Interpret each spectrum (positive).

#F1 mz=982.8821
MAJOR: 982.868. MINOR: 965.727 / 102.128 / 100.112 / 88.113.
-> Tentative composition C63H116NO6+. This scan alone may not settle the call. Estimated probability 0.80. Eluted at 619 s.

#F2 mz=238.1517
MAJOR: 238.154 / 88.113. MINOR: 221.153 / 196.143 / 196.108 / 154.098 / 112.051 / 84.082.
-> Precursor loses C2H2O to 196.143. Low-mass fragments fit 88.113 C5H14N+. Eluted at 837 s.

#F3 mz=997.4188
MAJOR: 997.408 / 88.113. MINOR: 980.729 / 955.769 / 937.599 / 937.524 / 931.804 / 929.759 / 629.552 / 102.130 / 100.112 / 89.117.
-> Low-mass fragments fit 100.112 C6H14N+, 88.113 C5H14N+. Eluted at 629 s.

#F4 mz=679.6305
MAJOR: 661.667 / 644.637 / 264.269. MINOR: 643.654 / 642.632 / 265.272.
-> Reads as inorganic or metal-containing ion. Estimated probability 0.80. Eluted at 555 s.

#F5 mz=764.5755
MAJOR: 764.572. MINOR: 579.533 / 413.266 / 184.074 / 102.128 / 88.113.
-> Low-mass fragments fit 102.128 C6H16N+, 88.113 C5H14N+. Eluted at 853 s.

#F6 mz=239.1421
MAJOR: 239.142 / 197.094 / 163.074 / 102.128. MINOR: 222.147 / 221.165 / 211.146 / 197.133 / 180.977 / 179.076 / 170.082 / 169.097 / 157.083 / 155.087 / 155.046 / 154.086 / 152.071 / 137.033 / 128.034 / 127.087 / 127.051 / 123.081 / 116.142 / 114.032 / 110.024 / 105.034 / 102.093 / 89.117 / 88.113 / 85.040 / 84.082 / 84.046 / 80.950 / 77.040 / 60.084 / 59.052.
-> Low-mass fragments fit 116.142 C7H18N+, 102.128 C6H16N+, 88.113 C5H14N+, 84.082 C5H10N+, 77.040 C6H5+. Possible markers: 84.082 (lysine or pipecolate immonium). Eluted at 832 s.

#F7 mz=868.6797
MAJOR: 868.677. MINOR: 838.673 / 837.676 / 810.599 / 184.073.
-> Tentatively the lipid PC 40:0 (C48H96NO8P, [M+Na]+). Estimated probability 0.59. Eluted at 498 s.
Peaks:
  810.599 C44H86NNaO8P+ (C4H10 lost)
  838.673 C47H94NNaO7P+ (CH2O lost)
  868.677 precursor

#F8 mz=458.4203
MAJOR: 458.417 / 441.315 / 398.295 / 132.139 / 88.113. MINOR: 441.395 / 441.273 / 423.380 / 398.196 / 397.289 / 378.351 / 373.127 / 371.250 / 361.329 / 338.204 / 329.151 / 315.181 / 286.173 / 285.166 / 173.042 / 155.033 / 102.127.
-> Precursor loses NH3 to 441.395. Low-mass fragments fit 132.139 C7H18NO+, 102.127 C6H16N+, 88.113 C5H14N+. Eluted at 806 s.

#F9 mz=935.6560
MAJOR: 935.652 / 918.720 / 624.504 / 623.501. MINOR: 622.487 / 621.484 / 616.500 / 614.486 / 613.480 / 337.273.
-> Tentative composition C59H92KO6+. Eluted at 569 s.
Peaks:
  337.273 C21H37O3+
  622.487 C43H67K+•
  624.504 C43H69K+•
  935.652 precursor

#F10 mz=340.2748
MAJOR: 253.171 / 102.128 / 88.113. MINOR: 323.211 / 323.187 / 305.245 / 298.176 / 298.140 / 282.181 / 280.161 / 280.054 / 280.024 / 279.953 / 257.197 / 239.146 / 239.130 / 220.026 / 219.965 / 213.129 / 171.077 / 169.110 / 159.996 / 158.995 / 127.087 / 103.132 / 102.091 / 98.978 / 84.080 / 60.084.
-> Ranked ion formulas (unconfirmed): C22H34N3+, score 0.39. Low-mass fragments fit 127.087 C6H11N2O+, 102.128 C6H16N+, 88.113 C5H14N+, 84.080 C5H10N+. Eluted at 769 s.

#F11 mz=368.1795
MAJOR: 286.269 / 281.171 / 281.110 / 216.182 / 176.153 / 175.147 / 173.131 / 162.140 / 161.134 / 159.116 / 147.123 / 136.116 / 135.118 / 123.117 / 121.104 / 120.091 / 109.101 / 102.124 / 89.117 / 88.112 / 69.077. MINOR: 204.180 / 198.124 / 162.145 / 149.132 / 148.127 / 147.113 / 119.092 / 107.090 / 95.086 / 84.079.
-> Low-mass fragments fit 159.116 C12H15+, 123.117 C9H15+, 95.086 C7H11+, 88.112 C5H14N+. Eluted at 629 s.

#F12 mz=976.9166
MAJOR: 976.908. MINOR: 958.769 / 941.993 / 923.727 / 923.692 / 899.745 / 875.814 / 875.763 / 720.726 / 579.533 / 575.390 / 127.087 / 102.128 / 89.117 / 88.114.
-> Tentative composition C62H120NO6+. The selected precursor is its M+2 isotope peak. Eluted at 652 s.

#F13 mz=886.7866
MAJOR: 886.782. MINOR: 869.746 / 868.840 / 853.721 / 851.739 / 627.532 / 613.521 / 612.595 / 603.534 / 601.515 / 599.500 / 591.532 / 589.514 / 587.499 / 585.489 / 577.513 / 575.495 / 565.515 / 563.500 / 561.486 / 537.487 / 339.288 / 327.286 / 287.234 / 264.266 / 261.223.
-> The ion is C56H104NO6+. Class: Glycerolipids. Estimated probability 1.00. Eluted at 622 s.
Peaks:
  261.223 C18H29O+
  339.288 C21H39O3+
  537.487 C34H65O4+
  561.486 C36H65O4+
  563.500 C36H67O4+
  565.515 C36H69O4+
  575.495 C36H65NO4+•
  585.489 C38H65O4+
  591.532 C38H71O4+
  599.500 C39H67O4+
  601.515 C39H69O4+
  603.534 C39H71O4+
  612.595 C38H78NO4+
  613.521 C40H69O4+
  627.532 C41H71O4+
  886.782 precursor

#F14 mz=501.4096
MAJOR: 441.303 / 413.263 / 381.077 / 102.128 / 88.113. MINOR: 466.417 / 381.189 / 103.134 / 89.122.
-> Low-mass fragments fit 102.128 C6H16N+, 88.113 C5H14N+. Eluted at 653 s.

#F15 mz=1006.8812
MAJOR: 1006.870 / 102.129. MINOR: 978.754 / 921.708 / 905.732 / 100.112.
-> Low-mass fragments fit 102.129 C6H16N+, 100.112 C6H14N+. Eluted at 614 s.

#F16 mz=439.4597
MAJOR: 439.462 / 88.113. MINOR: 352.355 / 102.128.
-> Ranked ion formulas (unconfirmed): C28H59N2O+, score 0.16. Low-mass fragments fit 102.128 C6H16N+, 88.113 C5H14N+. Eluted at 737 s.

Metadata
Sample origin: Rattus norvegicus
Strain: high capacity runner (HCR)
Time: 4 week of age
Method: RP LC-QTOF
Sex: Male
Material: plasma
Treatment: untrained control
Project: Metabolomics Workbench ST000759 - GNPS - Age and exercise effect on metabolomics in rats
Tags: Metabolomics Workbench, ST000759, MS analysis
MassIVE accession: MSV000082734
